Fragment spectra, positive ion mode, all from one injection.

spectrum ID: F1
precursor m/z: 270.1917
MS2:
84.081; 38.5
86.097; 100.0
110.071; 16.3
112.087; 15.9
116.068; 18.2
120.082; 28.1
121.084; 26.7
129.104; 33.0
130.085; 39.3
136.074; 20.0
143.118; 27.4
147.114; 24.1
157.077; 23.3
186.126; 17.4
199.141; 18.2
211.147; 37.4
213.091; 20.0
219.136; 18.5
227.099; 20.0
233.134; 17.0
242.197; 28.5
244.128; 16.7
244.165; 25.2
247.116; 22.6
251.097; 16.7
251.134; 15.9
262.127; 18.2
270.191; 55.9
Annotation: Neutral losses: CO to 242.197. No formula scored well. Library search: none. Retention 98 s.

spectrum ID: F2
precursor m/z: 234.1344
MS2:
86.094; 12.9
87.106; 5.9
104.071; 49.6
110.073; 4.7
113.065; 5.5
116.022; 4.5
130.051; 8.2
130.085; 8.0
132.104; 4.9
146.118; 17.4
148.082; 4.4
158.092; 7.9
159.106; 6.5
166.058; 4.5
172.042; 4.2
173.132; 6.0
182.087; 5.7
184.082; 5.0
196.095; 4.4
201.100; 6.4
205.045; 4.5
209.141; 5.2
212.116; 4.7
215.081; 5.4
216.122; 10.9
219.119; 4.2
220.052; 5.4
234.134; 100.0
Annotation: Likely formula C10H19NO5 ([M+H]+, ion C10H20NO5+). Confidence 0.87. Retention 112 s.
Fragment ions: 104.071: C4H10NO2+ loss of C6H10O3; 130.085: C6H12NO2+ loss of C4H8O3; 146.118: C7H16NO2+ loss of C3H4O3; 216.122: C10H18NO4+ loss of H2O; 234.134: C10H20NO5+ (precursor)
Structure candidates for C10H19NO5 [M+H]+, most likely first: Hopantenic acid, CC(C)(CO)C(O)C(=O)NCCCC(=O)O 0.25; Methyl pantothenate, COC(=O)CCNC(=O)C(O)C(C)(C)CO 0.11; COC(=O)C(C)NC(=O)C(O)C(C)(C)CO 0.04; other 0.60

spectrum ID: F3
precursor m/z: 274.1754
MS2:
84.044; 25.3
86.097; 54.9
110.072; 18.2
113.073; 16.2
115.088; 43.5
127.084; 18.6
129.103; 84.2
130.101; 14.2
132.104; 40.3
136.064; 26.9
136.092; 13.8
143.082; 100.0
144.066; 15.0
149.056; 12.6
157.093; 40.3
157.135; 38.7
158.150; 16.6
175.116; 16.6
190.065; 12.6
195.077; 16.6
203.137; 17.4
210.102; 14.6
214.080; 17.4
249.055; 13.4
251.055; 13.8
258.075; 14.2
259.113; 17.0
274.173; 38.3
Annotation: Likely formula C12H23N3O4 ([M+H]+, ion C12H24N3O4+). This scan alone may not settle the call. Confidence 0.76. Retention 93 s.
Fragment ions: 84.044: C4H6NO+ loss of C8H18N2O3; 86.097: C5H12N+ loss of C7H12N2O4; 110.072: C5H8N3+ loss of C7H16O4; 115.088: C5H11N2O+ loss of C7H13NO3; 129.103: C6H13N2O+ loss of C6H11NO3; 143.082: C6H11N2O2+ loss of C6H13NO2; 144.066: C6H10NO3+ loss of C6H14N2O; 149.056: C4H9N2O4+ loss of C8H15N; 157.135: C8H17N2O+ loss of C4H7NO3
Structure candidates for C12H23N3O4 [M+H]+, most likely first: Ala-Ala-Leu, CC(C)CC(NC(=O)C(C)NC(=O)C(C)N)C(=O)O 0.15; Ala-Ala-Ile, CCC(C)C(NC(=O)C(C)NC(=O)C(C)N)C(=O)O 0.06; Leu-Ala-Ala, CC(C)CC(N)C(=O)NC(C)C(=O)NC(C)C(=O)O 0.03; Ala-Ile-Ala, CCC(C)C(NC(=O)C(C)N)C(=O)NC(C)C(=O)O 0.03; other 0.73

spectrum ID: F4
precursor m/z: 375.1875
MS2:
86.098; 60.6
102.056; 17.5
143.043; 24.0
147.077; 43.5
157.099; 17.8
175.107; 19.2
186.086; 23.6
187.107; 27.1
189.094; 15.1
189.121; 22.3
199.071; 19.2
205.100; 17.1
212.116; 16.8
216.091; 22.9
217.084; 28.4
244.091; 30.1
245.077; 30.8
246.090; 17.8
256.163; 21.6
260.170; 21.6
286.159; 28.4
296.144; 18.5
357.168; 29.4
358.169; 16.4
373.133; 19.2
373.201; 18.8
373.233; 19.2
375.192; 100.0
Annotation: By mass alone: 102.056 C4H8NO2+, 86.098 C5H12N+. No formula scored well. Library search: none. Retention 92 s.

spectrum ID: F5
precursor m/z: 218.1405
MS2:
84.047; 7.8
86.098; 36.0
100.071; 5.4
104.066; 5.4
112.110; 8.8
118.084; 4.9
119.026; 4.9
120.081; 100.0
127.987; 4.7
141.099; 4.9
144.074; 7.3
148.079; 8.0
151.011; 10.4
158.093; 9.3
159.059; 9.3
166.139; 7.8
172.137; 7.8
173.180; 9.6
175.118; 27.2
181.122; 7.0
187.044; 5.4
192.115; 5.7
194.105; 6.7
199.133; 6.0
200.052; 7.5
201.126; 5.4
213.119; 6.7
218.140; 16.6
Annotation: Tentative composition C10H20NO4+. The call may need more than this one scan. Confidence 0.61. Retention 103 s.
Fragment ions: 120.081: C8H10N+ loss of C2H10O4; 218.140: C10H20NO4+ (precursor)

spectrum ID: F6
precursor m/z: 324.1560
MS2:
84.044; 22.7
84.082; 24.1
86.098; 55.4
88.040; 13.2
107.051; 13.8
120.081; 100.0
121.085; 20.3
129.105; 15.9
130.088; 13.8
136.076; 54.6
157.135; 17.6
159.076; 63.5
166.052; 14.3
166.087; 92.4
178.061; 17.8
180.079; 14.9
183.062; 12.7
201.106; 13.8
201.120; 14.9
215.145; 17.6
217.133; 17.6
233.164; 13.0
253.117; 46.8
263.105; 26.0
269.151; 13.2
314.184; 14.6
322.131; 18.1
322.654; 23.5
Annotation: By mass alone: 120.081 C8H10N+, 88.040 C3H6NO2+, 86.098 C5H12N+, 84.082 C5H10N+. Ranked ion formulas (unconfirmed): C15H22N3O5+ (score 0.30, explains 73%). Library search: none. Retention 103 s.

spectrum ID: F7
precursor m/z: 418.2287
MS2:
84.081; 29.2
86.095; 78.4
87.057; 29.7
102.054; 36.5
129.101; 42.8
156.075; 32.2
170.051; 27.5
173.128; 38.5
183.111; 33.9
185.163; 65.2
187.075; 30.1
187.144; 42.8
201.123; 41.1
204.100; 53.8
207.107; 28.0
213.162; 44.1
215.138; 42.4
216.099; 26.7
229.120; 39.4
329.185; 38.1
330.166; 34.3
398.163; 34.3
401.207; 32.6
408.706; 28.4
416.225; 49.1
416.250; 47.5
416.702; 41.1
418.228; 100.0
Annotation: Likely formula C17H31N5O7 ([M+H]+, ion C17H32N5O7+). This scan alone may not settle the call. Confidence 0.82. Retention 96 s.
Fragment ions: 84.081: C5H10N+; 102.054: C4H8NO2+; 173.128: C8H17N2O2+; 187.075: C12H11O2+; 187.144: C9H19N2O2+; 201.123: C9H17N2O3+; 215.138: C10H19N2O3+; 216.099: C8H14N3O4+; 229.120: C10H17N2O4+ loss of C7H15N3O3; 330.166: C14H24N3O6+ loss of C3H8N2O; 401.207: C17H29N4O7+ loss of NH3; 418.228: C17H32N5O7+ (precursor)
Structure candidates for C17H31N5O7 [M+H]+, most likely first: CC(C)CC(NC(=O)C(N)C(C)O)C(=O)NC(CC(N)=O)C(=O)NC(C)C(=O)O (in silico) 0.08; CCC(C)C(NC(=O)C(N)C(C)O)C(=O)NC(CC(N)=O)C(=O)NC(C)C(=O)O (in silico) 0.03; other 0.89

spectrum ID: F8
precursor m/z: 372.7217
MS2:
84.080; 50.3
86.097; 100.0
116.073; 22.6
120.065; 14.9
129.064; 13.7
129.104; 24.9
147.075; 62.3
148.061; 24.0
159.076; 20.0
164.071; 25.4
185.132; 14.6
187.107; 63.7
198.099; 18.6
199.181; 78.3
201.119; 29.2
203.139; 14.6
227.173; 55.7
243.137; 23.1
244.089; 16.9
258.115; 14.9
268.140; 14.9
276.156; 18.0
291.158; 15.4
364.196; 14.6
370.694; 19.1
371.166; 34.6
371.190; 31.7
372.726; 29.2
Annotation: By mass alone: 129.104 C6H13N2O+, 120.065 C4H10NO3+, 86.097 C5H12N+, 84.080 C5H10N+. No formula scored well. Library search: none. Retention 101 s.

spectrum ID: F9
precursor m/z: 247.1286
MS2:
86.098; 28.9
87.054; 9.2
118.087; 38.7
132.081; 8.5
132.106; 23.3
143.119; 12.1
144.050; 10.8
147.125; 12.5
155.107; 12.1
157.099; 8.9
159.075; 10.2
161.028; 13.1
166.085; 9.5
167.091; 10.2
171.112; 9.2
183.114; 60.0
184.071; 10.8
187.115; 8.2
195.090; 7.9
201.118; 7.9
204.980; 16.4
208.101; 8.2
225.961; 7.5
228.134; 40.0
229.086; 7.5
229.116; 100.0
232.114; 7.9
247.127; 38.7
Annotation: Ion formula C10H19N2O5+; adduct and structure open. Retention 30 s.

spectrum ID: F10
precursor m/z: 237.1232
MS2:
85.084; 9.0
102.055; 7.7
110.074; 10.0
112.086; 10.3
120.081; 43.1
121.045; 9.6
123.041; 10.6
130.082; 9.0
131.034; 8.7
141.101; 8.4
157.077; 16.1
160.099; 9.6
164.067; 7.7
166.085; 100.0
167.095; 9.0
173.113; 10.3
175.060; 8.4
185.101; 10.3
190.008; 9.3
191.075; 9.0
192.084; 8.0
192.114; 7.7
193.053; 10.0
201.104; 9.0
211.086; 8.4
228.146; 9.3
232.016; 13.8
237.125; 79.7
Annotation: Tentative composition C12H17N2O3+. Retention 91 s.

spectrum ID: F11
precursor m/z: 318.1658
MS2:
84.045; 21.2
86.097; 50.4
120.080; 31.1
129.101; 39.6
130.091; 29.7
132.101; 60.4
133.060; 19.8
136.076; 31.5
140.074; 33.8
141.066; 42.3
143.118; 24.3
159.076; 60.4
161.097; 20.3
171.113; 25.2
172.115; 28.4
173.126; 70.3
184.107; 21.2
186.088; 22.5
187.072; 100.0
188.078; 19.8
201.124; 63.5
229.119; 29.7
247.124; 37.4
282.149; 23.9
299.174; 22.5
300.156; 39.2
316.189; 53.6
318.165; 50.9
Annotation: Tentative composition C13H24N3O6+. Confidence 0.84. Retention 94 s.
Fragment ions: 84.045: C4H6NO+; 86.097: C5H12N+; 132.101: C6H14NO2+ loss of C7H10N2O4; 133.060: C4H9N2O3+ loss of C9H15NO3; 136.076: C8H10NO+ loss of C5H14N2O5; 141.066: C6H9N2O2+ loss of C7H15NO4; 143.118: C7H15N2O+ loss of C6H9NO5; 159.076: C6H11N2O3+ loss of C7H13NO3; 161.097: C11H13O+ loss of C2H11N3O5; 171.113: C8H15N2O2+ loss of C5H9NO4; 184.107: C8H14N3O2+ loss of C5H10O4; 186.088: C7H12N3O3+ loss of C6H12O3; 187.072: C7H11N2O4+ loss of C6H13NO2; 201.124: C9H17N2O3+ loss of C4H7NO3; 229.119: C10H17N2O4+ loss of C3H7NO2; 300.156: C13H22N3O5+ loss of H2O; 318.165: C13H24N3O6+ (precursor)
Structure candidates for C13H23N3O6 [M+H]+, most likely first: Ala-Asp-Ile, CCC(C)C(NC(=O)C(CC(=O)O)NC(=O)C(C)N)C(=O)O 0.07; Ala-Asp-Leu, CC(C)CC(NC(=O)C(CC(=O)O)NC(=O)C(C)N)C(=O)O 0.05; Gly-Glu-Ile, CCC(C)C(NC(=O)C(CCC(=O)O)NC(=O)CN)C(=O)O 0.04; other 0.84

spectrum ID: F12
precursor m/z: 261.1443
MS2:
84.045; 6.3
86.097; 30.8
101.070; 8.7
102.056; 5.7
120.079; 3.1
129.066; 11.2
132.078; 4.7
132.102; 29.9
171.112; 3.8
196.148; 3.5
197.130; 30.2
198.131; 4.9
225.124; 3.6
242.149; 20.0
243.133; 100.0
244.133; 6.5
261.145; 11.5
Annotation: [M+H]+ of C11H20N2O5; a weak lead is Glu-Leu, CC(C)CC(NC(=O)C(N)CCC(=O)O)C(=O)O or something close to it. Likely class: Carboxylic acids and derivatives. Confidence 0.50. Retention 58 s.
Fragment ions: 84.045: C4H6NO+ loss of C7H15NO4; 86.097: C5H12N+ loss of C6H9NO5; 101.070: C4H9N2O+ loss of C7H12O4; 102.056: C4H8NO2+ loss of C7H13NO3; 129.066: C5H9N2O2+ loss of C6H12O3; 132.102: C6H14NO2+ loss of C5H7NO3; 197.130: C10H17N2O2+ loss of CH2O2 + H2O; 243.133: C11H19N2O4+ loss of H2O; 261.145: C11H21N2O5+ (precursor)
Structure candidates for C11H20N2O5 [M+H]+, most likely first: Glu-Leu, CC(C)CC(NC(=O)C(N)CCC(=O)O)C(=O)O 0.18; glutamylisoleucine, CCC(C)C(NC(=O)C(N)CCC(=O)O)C(=O)O 0.14; gamma-Glutamylleucine, CC(C)CC(NC(=O)CCC(N)C(=O)O)C(=O)O 0.05; other 0.63

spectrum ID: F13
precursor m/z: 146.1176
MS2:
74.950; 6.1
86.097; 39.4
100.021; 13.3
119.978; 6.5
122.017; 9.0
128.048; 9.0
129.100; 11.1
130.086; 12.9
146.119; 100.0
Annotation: Neutral losses: C2H4O2 to 86.097. By mass alone: 86.097 C5H12N+. No formula scored well. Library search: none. Retention 87 s.

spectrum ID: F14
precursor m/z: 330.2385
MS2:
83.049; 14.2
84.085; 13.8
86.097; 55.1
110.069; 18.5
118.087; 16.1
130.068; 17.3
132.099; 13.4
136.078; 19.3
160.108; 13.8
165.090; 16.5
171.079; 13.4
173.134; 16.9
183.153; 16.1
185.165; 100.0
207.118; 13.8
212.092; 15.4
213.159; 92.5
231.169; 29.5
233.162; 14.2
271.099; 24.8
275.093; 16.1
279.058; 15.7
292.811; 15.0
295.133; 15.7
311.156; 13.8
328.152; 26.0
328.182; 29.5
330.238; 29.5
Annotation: Tentative composition C16H32N3O4+. Retention 130 s.

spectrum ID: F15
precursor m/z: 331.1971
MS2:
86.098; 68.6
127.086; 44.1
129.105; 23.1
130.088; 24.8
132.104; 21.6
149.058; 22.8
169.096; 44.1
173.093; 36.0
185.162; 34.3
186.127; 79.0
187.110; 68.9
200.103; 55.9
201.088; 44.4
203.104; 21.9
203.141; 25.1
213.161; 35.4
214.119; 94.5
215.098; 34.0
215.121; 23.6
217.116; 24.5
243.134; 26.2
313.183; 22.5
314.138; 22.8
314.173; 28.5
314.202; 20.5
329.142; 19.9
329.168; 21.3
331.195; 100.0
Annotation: Tentative composition C14H27N4O5+. Confidence 0.60. Retention 94 s.
Fragment ions: 127.086: C6H11N2O+; 130.088: C6H12NO2+; 173.093: C7H13N2O3+ loss of C7H14N2O2; 186.127: C13H16N+ loss of CH11N3O5; 200.103: C8H14N3O3+ loss of C6H13NO2; 201.088: C8H13N2O4+ loss of C6H14N2O; 203.104: C8H15N2O4+ loss of C6H12N2O; 203.141: C9H19N2O3+ loss of C5H8N2O2; 213.161: C11H21N2O2+ loss of C3H6N2O3; 214.119: C9H16N3O3+ loss of C5H11NO2; 243.134: C11H19N2O4+ loss of C3H8N2O; 314.173: C14H24N3O5+ loss of NH3; 331.195: C14H27N4O5+ (precursor)
Structure candidates for C14H26N4O5 [M+H]+, most likely first: Gln-Ala-Leu, CC(C)CC(NC(=O)C(C)NC(=O)C(N)CCC(N)=O)C(=O)O 0.07; Ala-Gln-Ile, CCC(C)C(NC(=O)C(CCC(N)=O)NC(=O)C(C)N)C(=O)O 0.04; Gln-Ala-Ile, CCC(C)C(NC(=O)C(C)NC(=O)C(N)CCC(N)=O)C(=O)O 0.03; other 0.86

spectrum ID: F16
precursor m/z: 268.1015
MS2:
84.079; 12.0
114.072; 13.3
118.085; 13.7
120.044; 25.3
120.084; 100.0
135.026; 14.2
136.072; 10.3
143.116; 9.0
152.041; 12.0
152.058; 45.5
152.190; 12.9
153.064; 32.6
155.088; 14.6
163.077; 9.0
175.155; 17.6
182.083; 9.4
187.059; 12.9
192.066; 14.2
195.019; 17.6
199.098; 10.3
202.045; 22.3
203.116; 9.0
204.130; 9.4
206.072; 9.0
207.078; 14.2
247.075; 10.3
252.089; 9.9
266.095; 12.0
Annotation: By mass alone: 118.085 C5H12NO2+. No formula scored well. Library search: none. Retention 42 s.

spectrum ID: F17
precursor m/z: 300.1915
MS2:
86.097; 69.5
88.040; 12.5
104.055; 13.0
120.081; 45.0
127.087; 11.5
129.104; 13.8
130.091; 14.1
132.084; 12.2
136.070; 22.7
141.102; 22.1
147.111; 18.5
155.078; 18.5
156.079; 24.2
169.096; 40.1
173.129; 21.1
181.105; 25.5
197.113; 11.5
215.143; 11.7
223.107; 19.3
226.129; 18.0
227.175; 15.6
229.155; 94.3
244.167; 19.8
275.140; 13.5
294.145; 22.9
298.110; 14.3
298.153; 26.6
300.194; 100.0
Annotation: By mass alone: 120.081 C8H10N+, 88.040 C3H6NO2+, 86.097 C5H12N+. Ranked ion formulas (unconfirmed): C14H26N3O4+ (score 0.11, explains 62%). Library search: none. Retention 102 s.

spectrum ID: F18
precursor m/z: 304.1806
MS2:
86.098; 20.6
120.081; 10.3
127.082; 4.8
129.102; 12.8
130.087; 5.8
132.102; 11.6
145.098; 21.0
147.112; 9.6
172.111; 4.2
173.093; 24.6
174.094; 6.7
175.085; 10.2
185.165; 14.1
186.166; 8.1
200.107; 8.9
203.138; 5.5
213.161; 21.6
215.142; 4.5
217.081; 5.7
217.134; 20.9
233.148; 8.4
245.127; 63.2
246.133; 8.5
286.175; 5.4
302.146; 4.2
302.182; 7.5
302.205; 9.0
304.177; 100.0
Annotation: By mass alone: 147.112 C6H15N2O2+, 130.087 C6H12NO2+, 120.081 C8H10N+. No formula scored well. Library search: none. Retention 97 s.

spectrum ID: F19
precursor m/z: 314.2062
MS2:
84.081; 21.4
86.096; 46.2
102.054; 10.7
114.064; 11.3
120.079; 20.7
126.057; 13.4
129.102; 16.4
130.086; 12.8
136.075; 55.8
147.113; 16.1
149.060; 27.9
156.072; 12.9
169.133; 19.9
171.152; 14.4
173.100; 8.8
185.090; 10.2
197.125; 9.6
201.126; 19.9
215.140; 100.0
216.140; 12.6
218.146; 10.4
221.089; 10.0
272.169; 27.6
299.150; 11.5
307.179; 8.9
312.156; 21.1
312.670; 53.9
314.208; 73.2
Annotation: By mass alone: 102.054 C4H8NO2+, 86.096 C5H12N+, 84.081 C5H10N+. No formula scored well. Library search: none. Retention 103 s.

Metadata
Sample origin: Mus musculus
Mass spectrometer: Bruker impact HD (Q-TOF)
Preparation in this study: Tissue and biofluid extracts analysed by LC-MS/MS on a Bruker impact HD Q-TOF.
Study design: Metabolomics of maternal and fetal tissues and biofluids in a mouse maternal immune stimulation (MIA) model at embryonic day 17.5. Dams were injected with saline or poly(I:C), and many organs were sampled to study the fetomaternal metabolome and the microbiome's role.
This injection: treatment: poly(I:C) (maternal immune stimulation); time: embryonic day 17.5
Dataset: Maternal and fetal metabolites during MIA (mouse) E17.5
Tags: Microbiome, pregnancy, fetomaternal
